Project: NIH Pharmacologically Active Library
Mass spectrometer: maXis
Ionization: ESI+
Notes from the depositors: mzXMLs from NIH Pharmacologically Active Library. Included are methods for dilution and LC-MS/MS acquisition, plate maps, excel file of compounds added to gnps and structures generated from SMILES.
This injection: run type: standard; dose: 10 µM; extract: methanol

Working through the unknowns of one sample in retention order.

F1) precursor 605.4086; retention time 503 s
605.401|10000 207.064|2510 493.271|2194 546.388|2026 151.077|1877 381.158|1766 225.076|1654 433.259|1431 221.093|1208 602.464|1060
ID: Ion formula probably C33H58NaO8+. This ion alone may not settle the call.

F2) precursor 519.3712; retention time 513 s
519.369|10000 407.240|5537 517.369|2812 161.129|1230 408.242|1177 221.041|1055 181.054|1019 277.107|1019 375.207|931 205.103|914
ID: Ion formula probably C29H52NaO6+. A better scan would help confirm this.

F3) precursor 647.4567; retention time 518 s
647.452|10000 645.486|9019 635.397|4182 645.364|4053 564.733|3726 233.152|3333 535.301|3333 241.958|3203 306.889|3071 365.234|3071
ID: Ion formula probably C42H64O3P+. A better scan would help confirm this. Some main peaks are unassigned, so the spectrum may be mixed.

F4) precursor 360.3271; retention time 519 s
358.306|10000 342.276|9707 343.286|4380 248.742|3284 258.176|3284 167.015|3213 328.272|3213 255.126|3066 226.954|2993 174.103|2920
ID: Ion formula probably C22H43NNaO+. This ion alone may not settle the call. Some main peaks are unassigned, so the spectrum may be mixed.

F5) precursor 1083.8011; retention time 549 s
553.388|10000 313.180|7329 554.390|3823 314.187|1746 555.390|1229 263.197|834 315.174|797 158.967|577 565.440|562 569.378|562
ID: Ion formula probably C60H116NaO10S2+. This ion alone may not settle the call. Some main peaks are unassigned, so the spectrum may be mixed.
